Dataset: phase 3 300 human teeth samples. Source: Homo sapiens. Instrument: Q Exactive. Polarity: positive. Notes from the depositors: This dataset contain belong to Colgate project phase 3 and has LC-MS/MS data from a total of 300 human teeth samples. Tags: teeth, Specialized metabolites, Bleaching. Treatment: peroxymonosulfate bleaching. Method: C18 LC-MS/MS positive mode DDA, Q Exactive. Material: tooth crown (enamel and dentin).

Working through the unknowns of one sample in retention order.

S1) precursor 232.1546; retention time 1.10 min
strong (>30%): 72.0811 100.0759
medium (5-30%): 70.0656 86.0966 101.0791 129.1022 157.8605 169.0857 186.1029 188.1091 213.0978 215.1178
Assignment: Neutral losses: C6H10O4 to 86.0966. Formula candidates: C11H22NO4+ (score 0.70, explains 50%). Assuming C11H22NO4+: fragment formulas: 169.0857 C9H13O3+, 100.0759 C5H10NO+, 86.0966 C5H12N+, 72.0811 C4H10N+, 70.0656 C4H8N+. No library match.

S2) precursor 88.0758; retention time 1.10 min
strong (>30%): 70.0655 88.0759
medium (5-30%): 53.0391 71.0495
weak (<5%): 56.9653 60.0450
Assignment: Likely formula C4H9NO ([M+H]+, ion C4H10NO+). This scan alone may not settle the call. Estimated probability 0.89.
Peak assignments: 53.0391: C4H5+; 70.0655: C4H8N+; 71.0495: C4H7O+; 88.0759: C4H10NO+ precursor
Ranked candidates for C4H9NO [M+H]+: 3-iminobutan-2-ol, CC(=N)C(C)O, p=0.12; 4-iminobutan-2-ol, CC(O)CC=N, p=0.07; 4-iminobutan-1-ol, N=CCCCO, p=0.05; other, p=0.76

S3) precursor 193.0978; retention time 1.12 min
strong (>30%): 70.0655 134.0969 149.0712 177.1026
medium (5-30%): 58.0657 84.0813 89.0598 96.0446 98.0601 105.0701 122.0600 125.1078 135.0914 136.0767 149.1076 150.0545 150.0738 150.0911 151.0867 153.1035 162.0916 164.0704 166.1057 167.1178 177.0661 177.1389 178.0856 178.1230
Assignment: Best ion formula, uncertain: C10H13N2O2+. This scan alone may not settle the call. Estimated probability 0.84.
Peak assignments: 58.0657: C3H8N+; 70.0655: C4H8N+; 84.0813: C5H10N+; 96.0446: C5H6NO+; 98.0601: C5H8NO+; 105.0701: C8H9+; 122.0600: C7H8NO+; 134.0969: C9H12N+; 135.0914: C8H11N2+; 136.0767: C8H10NO+; 149.0712: C8H9N2O+; 149.1076: C9H13N2+; 150.0545: C8H8NO2+; 150.0911: C9H12NO+; 151.0867: C8H11N2O+; 164.0704: C9H10NO2+; 177.0661: C9H9N2O2+
Ranked candidates: O=C1C2CCCN2C(=O)C2=CCCN12 as [M+H]+ (in silico), p=0.09; Pelopurin A, O=C1C2CCCN2C(=O)C2(O)CCCN12 as [M+H-H2O]+, p=0.03; other, p=0.88

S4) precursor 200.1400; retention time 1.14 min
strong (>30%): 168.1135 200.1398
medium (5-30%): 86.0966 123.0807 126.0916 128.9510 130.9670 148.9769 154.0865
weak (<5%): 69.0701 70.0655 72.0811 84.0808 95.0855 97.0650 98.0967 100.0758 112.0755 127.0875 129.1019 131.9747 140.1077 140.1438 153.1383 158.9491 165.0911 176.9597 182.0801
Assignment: Neutral losses: CH4O to 168.1135. By mass alone: 168.1135 C8H14N3O+, 154.0865 C8H12NO2+, 140.1077 C8H14NO+, 126.0916 C7H12NO+, 100.0758 C5H10NO+, 97.0650 C6H9O+, 95.0855 C7H11+, 86.0966 C5H12N+, 72.0811 C4H10N+, 70.0655 C4H8N+. Formula candidates: C9H18N3O2+ (score 0.10, explains 65%). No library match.

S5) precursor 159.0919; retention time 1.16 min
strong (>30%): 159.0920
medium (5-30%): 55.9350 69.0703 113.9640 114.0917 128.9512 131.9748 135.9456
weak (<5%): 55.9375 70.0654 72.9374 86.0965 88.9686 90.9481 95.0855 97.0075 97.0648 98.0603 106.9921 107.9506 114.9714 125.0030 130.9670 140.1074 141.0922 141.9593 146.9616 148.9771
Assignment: Best ion formula, uncertain: C10H11N2+. This scan alone may not settle the call.

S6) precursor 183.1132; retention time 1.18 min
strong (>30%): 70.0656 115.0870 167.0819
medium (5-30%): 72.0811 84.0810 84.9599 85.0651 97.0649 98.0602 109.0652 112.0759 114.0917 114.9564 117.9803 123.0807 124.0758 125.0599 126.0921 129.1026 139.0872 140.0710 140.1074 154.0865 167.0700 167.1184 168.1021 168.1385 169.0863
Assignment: Best ion formula, uncertain: C9H15N2O2+. Estimated probability 0.65.
Peak assignments: 70.0656: C4H8N+; 72.0811: C4H10N+; 84.0810: C5H10N+; 85.0651: C5H9O+; 97.0649: C6H9O+; 98.0602: C5H8NO+; 109.0652: C7H9O+; 112.0759: C6H10NO+; 114.0917: C6H12NO+; 115.0870: C5H11N2O+; 124.0758: C7H10NO+; 125.0599: C7H9O2+; 126.0921: C7H12NO+; 129.1026: C6H13N2O+; 139.0872: C7H11N2O+; 140.0710: C7H10NO2+; 140.1074: C8H14NO+; 154.0865: C8H12NO2+; 167.0819: C8H11N2O2+

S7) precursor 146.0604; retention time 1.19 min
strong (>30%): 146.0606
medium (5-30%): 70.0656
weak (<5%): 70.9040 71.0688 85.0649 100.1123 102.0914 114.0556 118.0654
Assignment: Composition C9H8NO+; not identified further. This scan alone may not settle the call.

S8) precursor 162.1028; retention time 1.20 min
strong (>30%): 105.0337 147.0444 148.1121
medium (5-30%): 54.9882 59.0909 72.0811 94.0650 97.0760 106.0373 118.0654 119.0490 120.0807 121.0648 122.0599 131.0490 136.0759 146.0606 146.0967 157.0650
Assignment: Composition C9H12N3+; not identified further. This scan alone may not settle the call. Much of the strong signal is not assigned to this ion.

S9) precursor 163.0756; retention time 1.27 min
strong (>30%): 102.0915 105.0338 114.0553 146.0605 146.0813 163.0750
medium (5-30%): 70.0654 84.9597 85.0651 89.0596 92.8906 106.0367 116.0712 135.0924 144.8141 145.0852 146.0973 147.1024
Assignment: By mass alone: 102.0915 C5H12NO+, 85.0651 C5H9O+, 70.0654 C4H8N+. Commonly read as 70.0654 (proline immonium), though other structures fit. No formula scored well. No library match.

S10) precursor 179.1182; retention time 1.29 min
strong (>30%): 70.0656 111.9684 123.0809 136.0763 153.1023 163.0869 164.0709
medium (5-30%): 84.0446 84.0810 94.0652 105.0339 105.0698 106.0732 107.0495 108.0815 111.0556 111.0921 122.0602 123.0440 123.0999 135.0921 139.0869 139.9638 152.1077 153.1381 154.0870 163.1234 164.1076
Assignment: Best ion formula, uncertain: C10H15N2O+. Estimated probability 0.75.
Peak assignments: 70.0656: C4H8N+; 84.0446: C4H6NO+; 84.0810: C5H10N+; 94.0652: C6H8N+; 105.0339: C7H5O+; 105.0698: C8H9+; 107.0495: C7H7O+; 108.0815: C7H10N+; 111.0556: C5H7N2O+; 111.0921: C6H11N2+; 122.0602: C7H8NO+; 135.0921: C8H11N2+; 136.0763: C8H10NO+; 139.0869: C7H11N2O+; 152.1077: C9H14NO+; 153.1023: C8H13N2O+; 163.0869: C9H11N2O+

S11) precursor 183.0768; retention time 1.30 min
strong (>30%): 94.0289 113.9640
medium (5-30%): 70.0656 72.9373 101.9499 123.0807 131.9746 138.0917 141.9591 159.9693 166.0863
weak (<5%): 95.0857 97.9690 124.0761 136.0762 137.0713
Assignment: Likely formula C8H10N2O3 ([M+H]+, ion C8H11N2O3+).

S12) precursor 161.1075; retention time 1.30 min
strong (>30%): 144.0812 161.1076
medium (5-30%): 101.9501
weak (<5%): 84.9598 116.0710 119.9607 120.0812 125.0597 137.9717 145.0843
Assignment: Likely formula C10H12N2 ([M+H]+, ion C10H13N2+). Estimated probability 0.73.
Peak assignments: 144.0812: C10H10N+; 161.1076: C10H13N2+ precursor
Ranked candidates for C10H12N2 [M+H]+: Tryptamine, NCCc1c[nH]c2ccccc12, p=0.14; (2-methyl-3H-indol-5-yl)methanamine, CC1=Nc2ccc(CN)cc2C1, p=0.05; other, p=0.81

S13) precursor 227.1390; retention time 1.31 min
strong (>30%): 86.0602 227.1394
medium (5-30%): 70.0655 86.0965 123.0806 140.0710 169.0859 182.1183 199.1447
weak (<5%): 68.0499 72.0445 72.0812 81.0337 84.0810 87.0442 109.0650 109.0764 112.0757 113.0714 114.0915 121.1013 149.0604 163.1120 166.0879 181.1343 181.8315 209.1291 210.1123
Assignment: Tentatively cyclo(L-Leu-L-4-Hyp), CC(C)CC1NC(=O)C2CC(O)CN2C1=O or a related isomer (C11H18N2O3, [M+H]+). Likely class: Carboxylic acids and derivatives. Estimated probability 0.58.
Peak assignments: 68.0499: C4H6N+; 70.0655: C4H8N+; 72.0445: C3H6NO+; 72.0812: C4H10N+; 81.0337: C5H5O+; 84.0810: C5H10N+; 86.0602: C4H8NO+; 86.0965: C5H12N+; 87.0442: C4H7O2+; 109.0650: C7H9O+; 109.0764: C6H9N2+; 112.0757: C6H10NO+; 113.0714: C5H9N2O+; 114.0915: C6H12NO+; 121.1013: C9H13+; 140.0710: C7H10NO2+; 149.0604: C9H9O2+; 169.0859: C9H13O3+; 181.1343: C10H17N2O+; 182.1183: C10H16NO2+; 199.1447: C10H19N2O2+; 209.1291: C11H17N2O2+; 210.1123: C11H16NO3+; 227.1394: C11H19N2O3+ precursor
Ranked candidates for C11H18N2O3 [M+H]+: cyclo(L-Leu-L-4-Hyp), CC(C)CC1NC(=O)C2CC(O)CN2C1=O, p=0.20; CC(C)CC1NC(=O)C2C(O)CCN2C1=O, p=0.09; CCC(C)C1NC(=O)C2CC(O)CN2C1=O, p=0.04; other, p=0.67

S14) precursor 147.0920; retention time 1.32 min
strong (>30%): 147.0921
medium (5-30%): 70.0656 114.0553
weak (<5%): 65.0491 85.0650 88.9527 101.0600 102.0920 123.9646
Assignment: Best ion formula, uncertain: C9H11N2+. This scan alone may not settle the call.

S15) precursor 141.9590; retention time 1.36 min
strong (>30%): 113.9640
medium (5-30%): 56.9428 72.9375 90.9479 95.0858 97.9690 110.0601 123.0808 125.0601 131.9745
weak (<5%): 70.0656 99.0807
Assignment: Reads as iron adduct ion (FeC3H4NO2+). Estimated probability 0.97.

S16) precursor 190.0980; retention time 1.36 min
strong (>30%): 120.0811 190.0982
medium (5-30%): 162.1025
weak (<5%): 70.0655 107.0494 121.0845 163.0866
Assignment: Best ion formula, uncertain: C10H12N3O+. This scan alone may not settle the call. Estimated probability 0.87.
Peak assignments: 70.0655: C4H8N+; 120.0811: C8H10N+; 162.1025: C9H12N3+; 190.0982: C10H12N3O+ precursor

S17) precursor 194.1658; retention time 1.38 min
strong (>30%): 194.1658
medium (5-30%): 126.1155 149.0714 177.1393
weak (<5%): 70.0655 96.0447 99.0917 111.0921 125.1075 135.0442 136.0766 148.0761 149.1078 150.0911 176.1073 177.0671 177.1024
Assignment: Neutral losses: NH3 to 177.1393. Formula candidates: C11H20N3+ (score 0.79, explains 52%). The first would be C11H19N3 as [M+H]+. Assuming C11H20N3+: peaks explained: 177.1393 C11H17N2+, 149.1078 C9H13N2+, 125.1075 C7H13N2+, 111.0921 C6H11N2+, 99.0917 C5H11N2+, 70.0655 C4H8N+. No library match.

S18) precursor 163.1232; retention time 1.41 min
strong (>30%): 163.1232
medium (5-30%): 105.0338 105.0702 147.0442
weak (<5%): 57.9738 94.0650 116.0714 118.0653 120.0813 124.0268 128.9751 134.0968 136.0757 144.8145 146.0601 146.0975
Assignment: Best ion formula, uncertain: C10H15N2+.

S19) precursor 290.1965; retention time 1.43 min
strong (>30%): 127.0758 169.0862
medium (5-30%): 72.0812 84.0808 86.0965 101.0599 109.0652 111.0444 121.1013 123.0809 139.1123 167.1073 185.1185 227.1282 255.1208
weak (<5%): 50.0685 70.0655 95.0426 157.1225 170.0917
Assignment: Best ion formula, uncertain: C14H28NO5+. Much of the strong signal is not assigned to this ion.
